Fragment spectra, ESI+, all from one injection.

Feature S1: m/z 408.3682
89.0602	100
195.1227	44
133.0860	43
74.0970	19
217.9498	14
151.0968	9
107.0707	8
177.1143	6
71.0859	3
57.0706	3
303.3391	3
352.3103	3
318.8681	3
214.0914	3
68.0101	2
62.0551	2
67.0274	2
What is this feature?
[M+NH4]+ of C22H46O5; a weak lead is 2-[2-[2-(2-tetradecoxyethoxy)ethoxy]ethoxy]ethanol, CCCCCCCCCCCCCCOCCOCCOCCOCCO or something close to it. Class: Organooxygen compounds. Elutes at 10.9 min.
Peak formulas, by exact mass: m/z 107.0707 C4H11O3+; m/z 151.0968 C6H15O4+; m/z 195.1227 C8H19O5+
Candidates for C22H46O5 [M+NH4]+, with the chance of each: 2-[2-[2-(2-tetradecoxyethoxy)ethoxy]ethoxy]ethanol, CCCCCCCCCCCCCCOCCOCCOCCOCCO (0.63); something else (0.37)

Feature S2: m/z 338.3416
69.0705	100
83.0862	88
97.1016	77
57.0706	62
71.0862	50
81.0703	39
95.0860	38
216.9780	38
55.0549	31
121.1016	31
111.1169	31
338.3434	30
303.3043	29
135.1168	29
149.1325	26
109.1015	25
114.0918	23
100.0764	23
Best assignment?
C22H44NO+; most likely C22H43NO as [M+H]+. No structure assigned. Class: Fatty Acyls. Elutes at 11.1 min.
Peak formulas, by exact mass: m/z 55.0549 C4H7+; m/z 57.0706 C4H9+; m/z 69.0705 C5H9+; m/z 71.0862 C5H11+; m/z 81.0703 C6H9+; m/z 83.0862 C6H11+; m/z 95.0860 C7H11+; m/z 97.1016 C7H13+; m/z 100.0764 C5H10NO+; m/z 109.1015 C8H13+; m/z 111.1169 C8H15+; m/z 114.0918 C6H12NO+; m/z 121.1016 C9H13+; m/z 135.1168 C10H15+; m/z 149.1325 C11H17+; m/z 338.3434 precursor

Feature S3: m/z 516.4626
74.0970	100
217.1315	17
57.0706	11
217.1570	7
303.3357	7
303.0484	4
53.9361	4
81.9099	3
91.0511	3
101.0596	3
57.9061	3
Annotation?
Tentative composition C30H62NO5+. This scan alone may not settle the call. Elutes at 11.1 min.
Peak formulas, by exact mass: m/z 57.0706 C4H9+; m/z 74.0970 C4H12N+

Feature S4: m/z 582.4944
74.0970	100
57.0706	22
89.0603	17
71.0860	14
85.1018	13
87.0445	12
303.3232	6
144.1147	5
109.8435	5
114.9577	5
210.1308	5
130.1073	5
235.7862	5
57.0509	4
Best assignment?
Tentative composition C31H68NO8+. Elutes at 11.1 min.
Peak formulas, by exact mass: m/z 57.0706 C4H9+; m/z 71.0860 C5H11+; m/z 85.1018 C6H13+; m/z 87.0445 C4H7O2+

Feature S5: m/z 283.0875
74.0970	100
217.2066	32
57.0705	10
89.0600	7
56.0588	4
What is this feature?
Formula: undetermined. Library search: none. Elutes at 11.1 min.

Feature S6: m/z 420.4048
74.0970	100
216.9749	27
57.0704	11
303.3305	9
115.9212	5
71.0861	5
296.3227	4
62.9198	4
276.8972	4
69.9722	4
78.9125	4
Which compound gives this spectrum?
Formula: undetermined. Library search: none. Elutes at 11.1 min.

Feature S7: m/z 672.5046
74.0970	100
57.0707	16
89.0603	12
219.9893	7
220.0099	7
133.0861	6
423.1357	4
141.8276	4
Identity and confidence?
Formula candidates: C37H70NO9+, score 0.64. Assuming C37H70NO9+: peaks explained: 220.0099 C6H6NO8+, 74.0970 C4H12N+, 57.0707 C4H9+. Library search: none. Elutes at 11.2 min.

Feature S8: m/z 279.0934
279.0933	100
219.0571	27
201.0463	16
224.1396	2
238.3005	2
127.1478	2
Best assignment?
C18H15OP, seen as [M+H]+; assigned to Triphenylphosphine oxide, O=P(c1ccccc1)(c1ccccc1)c1ccccc1. Elutes at 11.2 min.

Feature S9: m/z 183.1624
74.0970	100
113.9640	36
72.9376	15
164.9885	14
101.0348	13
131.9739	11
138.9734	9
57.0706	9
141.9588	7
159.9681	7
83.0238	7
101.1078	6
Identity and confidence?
Formula: undetermined. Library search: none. Elutes at 11.2 min.

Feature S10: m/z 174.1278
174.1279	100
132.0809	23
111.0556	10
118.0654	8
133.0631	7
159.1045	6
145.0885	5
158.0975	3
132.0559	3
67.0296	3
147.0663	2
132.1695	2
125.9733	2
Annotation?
[M+H]+ of C12H15N, probably 2,2,4-Trimethyl-1,2-dihydroquinoline, CC1=CC(C)(C)Nc2ccccc21. Class: Quinolines and derivatives. Elutes at 11.2 min.
Peak formulas, by exact mass: m/z 118.0654 C8H8N+ loss of C4H8; m/z 132.0809 C9H10N+ loss of C3H6; m/z 145.0885 C10H11N+•; m/z 158.0975 C11H12N+ loss of CH4; m/z 159.1045 C11H13N+•; m/z 174.1279 precursor
Candidates for C12H15N [M+H]+, with the chance of each: 2,2,4-Trimethyl-1,2-dihydroquinoline, CC1=CC(C)(C)Nc2ccccc21 (0.83); something else (0.17)

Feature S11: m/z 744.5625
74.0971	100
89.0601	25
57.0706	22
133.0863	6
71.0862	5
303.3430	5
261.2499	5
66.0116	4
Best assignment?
Tentative composition C41H78NO10+. This spectrum alone may not be enough to confirm it. Elutes at 11.3 min.
Peak formulas, by exact mass: m/z 57.0706 C4H9+; m/z 71.0862 C5H11+

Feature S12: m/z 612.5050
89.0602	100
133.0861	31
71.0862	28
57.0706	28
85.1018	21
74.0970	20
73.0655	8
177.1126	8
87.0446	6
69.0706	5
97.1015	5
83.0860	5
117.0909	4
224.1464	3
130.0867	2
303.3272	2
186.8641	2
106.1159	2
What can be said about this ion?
[M+NH4]+ of C32H66O9; a weak lead is CCCCCCCCCCCCOCCOCCOCCOCCOCCOCCOCCOCCOCCCC or something close to it. Class: Organooxygen compounds. Elutes at 11.3 min.
Peak formulas, by exact mass: m/z 57.0706 C4H9+; m/z 69.0706 C5H9+; m/z 71.0862 C5H11+; m/z 73.0655 C4H9O+; m/z 83.0860 C6H11+; m/z 85.1018 C6H13+; m/z 87.0446 C4H7O2+; m/z 97.1015 C7H13+; m/z 117.0909 C6H13O2+
Candidates for C32H66O9 [M+NH4]+, with the chance of each: CCCCCCCCCCCCOCCOCCOCCOCCOCCOCCOCCOCCOCCCC (0.64); CCCCCCCCCCCCCCCCOCCOCCOCCOCCOCCOCCOCCOCCO (0.04); something else (0.32)

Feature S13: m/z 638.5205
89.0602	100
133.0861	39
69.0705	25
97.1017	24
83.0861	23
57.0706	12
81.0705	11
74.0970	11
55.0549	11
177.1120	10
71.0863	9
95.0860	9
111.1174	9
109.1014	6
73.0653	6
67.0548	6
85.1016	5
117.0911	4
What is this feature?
[M+NH4]+ of C34H68O9; a weak lead is CCCCCCCCC=CCCCCCCCCOCCOCCOCCOCCOCCOCCOCCOCCO or something close to it. Class: Organooxygen compounds. Elutes at 11.4 min.
Peak formulas, by exact mass: m/z 55.0549 C4H7+; m/z 57.0706 C4H9+; m/z 67.0548 C5H7+; m/z 69.0705 C5H9+; m/z 71.0863 C5H11+; m/z 73.0653 C4H9O+; m/z 81.0705 C6H9+; m/z 83.0861 C6H11+; m/z 85.1016 C6H13+; m/z 95.0860 C7H11+; m/z 97.1017 C7H13+; m/z 109.1014 C8H13+; m/z 111.1174 C8H15+; m/z 117.0911 C6H13O2+
Candidates for C34H68O9 [M+NH4]+, with the chance of each: CCCCCCCCC=CCCCCCCCCOCCOCCOCCOCCOCCOCCOCCOCCO (0.53); CCCCCCCCC=CCCCCCCCCC(O)COCCOCCOCCOCCOCCOCCOCCO (0.06); something else (0.41)

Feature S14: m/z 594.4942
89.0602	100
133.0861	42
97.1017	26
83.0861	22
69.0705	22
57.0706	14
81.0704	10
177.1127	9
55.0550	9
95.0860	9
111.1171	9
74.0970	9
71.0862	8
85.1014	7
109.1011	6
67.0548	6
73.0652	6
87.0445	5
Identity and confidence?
[M+NH4]+ of C32H64O8; a weak lead is CCCCCCCCC=CCCCCCCCCOCCOCCOCCOCCOCCOCCOCCO or something close to it. Class: Organooxygen compounds. Elutes at 11.4 min.
Peak formulas, by exact mass: m/z 55.0550 C4H7+; m/z 57.0706 C4H9+; m/z 67.0548 C5H7+; m/z 69.0705 C5H9+; m/z 71.0862 C5H11+; m/z 73.0652 C4H9O+; m/z 81.0704 C6H9+; m/z 83.0861 C6H11+; m/z 85.1014 C6H13+; m/z 87.0445 C4H7O2+; m/z 95.0860 C7H11+; m/z 97.1017 C7H13+; m/z 109.1011 C8H13+; m/z 111.1171 C8H15+
Candidates for C32H64O8 [M+NH4]+, with the chance of each: CCCCCCCCC=CCCCCCCCCOCCOCCOCCOCCOCCOCCOCCO (0.61); something else (0.39)

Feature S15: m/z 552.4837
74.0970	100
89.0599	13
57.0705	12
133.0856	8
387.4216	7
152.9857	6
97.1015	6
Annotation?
Tentative composition C30H66NO7+. This spectrum alone may not be enough to confirm it. Elutes at 11.4 min.
Peak formulas, by exact mass: m/z 57.0705 C4H9+; m/z 97.1015 C7H13+

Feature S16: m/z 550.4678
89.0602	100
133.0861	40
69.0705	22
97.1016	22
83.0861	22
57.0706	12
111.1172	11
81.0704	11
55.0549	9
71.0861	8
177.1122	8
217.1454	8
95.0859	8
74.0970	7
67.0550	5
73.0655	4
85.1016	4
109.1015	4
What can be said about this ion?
[M+NH4]+ of C30H60O7; a weak lead is CCCCCCCCC=CCCCCCCCCOCCOCCOCCOCCOCCOCCO or something close to it. Class: Organooxygen compounds. Elutes at 11.4 min.
Peak formulas, by exact mass: m/z 55.0549 C4H7+; m/z 57.0706 C4H9+; m/z 67.0550 C5H7+; m/z 69.0705 C5H9+; m/z 71.0861 C5H11+; m/z 73.0655 C4H9O+; m/z 81.0704 C6H9+; m/z 83.0861 C6H11+; m/z 85.1016 C6H13+; m/z 95.0859 C7H11+; m/z 97.1016 C7H13+; m/z 109.1015 C8H13+; m/z 111.1172 C8H15+
Candidates for C30H60O7 [M+NH4]+, with the chance of each: CCCCCCCCC=CCCCCCCCCOCCOCCOCCOCCOCCOCCO (0.63); something else (0.37)

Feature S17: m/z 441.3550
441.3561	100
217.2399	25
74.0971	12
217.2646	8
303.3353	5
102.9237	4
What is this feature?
Ion formula C24H50NaO5+; adduct and structure open. Another ion of the same compound would help confirm this. Elutes at 11.4 min.

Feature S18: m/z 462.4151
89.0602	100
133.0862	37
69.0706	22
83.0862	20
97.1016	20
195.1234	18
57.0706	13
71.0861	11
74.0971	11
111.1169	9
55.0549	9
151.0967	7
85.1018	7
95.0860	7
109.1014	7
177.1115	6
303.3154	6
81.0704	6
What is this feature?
[M+NH4]+ of C26H52O5; a weak lead is 2-[2-[2-(2-octadec-9-enoxyethoxy)ethoxy]ethoxy]ethanol, CCCCCCCCC=CCCCCCCCCOCCOCCOCCOCCO or something close to it. Class: Organooxygen compounds. Elutes at 11.4 min.
Peak formulas, by exact mass: m/z 55.0549 C4H7+; m/z 57.0706 C4H9+; m/z 69.0706 C5H9+; m/z 71.0861 C5H11+; m/z 81.0704 C6H9+; m/z 83.0862 C6H11+; m/z 85.1018 C6H13+; m/z 95.0860 C7H11+; m/z 97.1016 C7H13+; m/z 109.1014 C8H13+; m/z 111.1169 C8H15+; m/z 151.0967 C6H15O4+; m/z 195.1234 C8H19O5+
Candidates for C26H52O5 [M+NH4]+, with the chance of each: 2-[2-[2-(2-octadec-9-enoxyethoxy)ethoxy]ethoxy]ethanol, CCCCCCCCC=CCCCCCCCCOCCOCCOCCOCCO (0.63); something else (0.37)

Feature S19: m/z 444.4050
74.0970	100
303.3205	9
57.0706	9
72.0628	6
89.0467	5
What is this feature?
Tentative composition C26H54NO4+. This scan alone may not settle the call. Elutes at 11.6 min.
Peak formulas, by exact mass: m/z 57.0706 C4H9+; m/z 74.0970 C4H12N+

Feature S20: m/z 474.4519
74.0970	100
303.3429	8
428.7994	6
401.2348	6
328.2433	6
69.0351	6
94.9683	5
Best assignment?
Tentative composition C28H60NO4+. Class: Glycerolipids. Elutes at 11.6 min.

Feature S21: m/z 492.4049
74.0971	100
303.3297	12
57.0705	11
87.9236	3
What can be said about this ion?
Tentative composition C30H54NO4+. This scan alone may not settle the call. Elutes at 11.6 min.
Peak formulas, by exact mass: m/z 57.0705 C4H9+

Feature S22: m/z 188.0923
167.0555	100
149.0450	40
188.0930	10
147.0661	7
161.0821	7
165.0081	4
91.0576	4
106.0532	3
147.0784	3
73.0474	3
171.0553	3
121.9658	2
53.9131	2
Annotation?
Reads as siloxane background ion. Elutes at 11.6 min.

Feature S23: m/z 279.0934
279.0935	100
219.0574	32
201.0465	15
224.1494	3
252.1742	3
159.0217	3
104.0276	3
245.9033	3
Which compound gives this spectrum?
Tentatively Triphenylphosphine oxide, O=P(c1ccccc1)(c1ccccc1)c1ccccc1 (C18H15OP, [M+H]+). Elutes at 11.6 min.

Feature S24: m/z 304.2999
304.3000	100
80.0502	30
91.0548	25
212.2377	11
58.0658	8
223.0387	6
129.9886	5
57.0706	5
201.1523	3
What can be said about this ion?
[M]+ of C21H38N; a weak lead is Benzododecinium, CCCCCCCCCCCC[N+](C)(C)Cc1ccccc1 or something close to it. Elutes at 11.7 min.
Peak formulas, by exact mass: m/z 57.0706 C4H9+; m/z 58.0658 C3H8N+; m/z 80.0502 C5H6N+; m/z 91.0548 C7H7+; m/z 212.2377 C14H30N+ loss of C7H8; m/z 304.3000 precursor
Candidates for C21H38N [M]+, with the chance of each: Benzododecinium, CCCCCCCCCCCC[N+](C)(C)Cc1ccccc1 (0.70); Cetylpyridinium, CCCCCCCCCCCCCCCC[n+]1ccccc1 (0.06); something else (0.24)

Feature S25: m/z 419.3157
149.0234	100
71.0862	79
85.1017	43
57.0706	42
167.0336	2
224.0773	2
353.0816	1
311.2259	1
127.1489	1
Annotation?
C26H43O4+; most likely C26H42O4 as [M+H]+. No structure assigned. Class: Benzene and substituted derivatives. Elutes at 11.7 min.
Peak formulas, by exact mass: m/z 57.0706 C4H9+; m/z 71.0862 C5H11+; m/z 85.1017 C6H13+; m/z 149.0234 C8H5O3+
Candidates for C26H42O4 [M+H]+, with the chance of each: Diisononyl phthalate, CC(C)CCCCCCOC(=O)c1ccccc1C(=O)OCCCCCCC(C)C (0.30); Bis(3,5,5-trimethylhexyl) phthalate, CC(CCOC(=O)c1ccccc1C(=O)OCCC(C)CC(C)(C)C)CC(C)(C)C (0.05); bis(2,4-dimethylheptyl) benzene-1,2-dicarboxylate, CCCC(C)CC(C)COC(=O)c1ccccc1C(=O)OCC(C)CC(C)CCC (0.03); something else (0.62)

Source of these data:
Mass spectrometer: Q Exactive HF
Study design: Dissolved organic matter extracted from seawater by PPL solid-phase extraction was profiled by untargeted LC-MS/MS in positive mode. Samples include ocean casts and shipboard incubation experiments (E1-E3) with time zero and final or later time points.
Method: LC-MS/MS positive mode, Q Exactive HF
Run type: blank
Study: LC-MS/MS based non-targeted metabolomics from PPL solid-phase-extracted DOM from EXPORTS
Tags: DOM, LC-MS/MS
Repository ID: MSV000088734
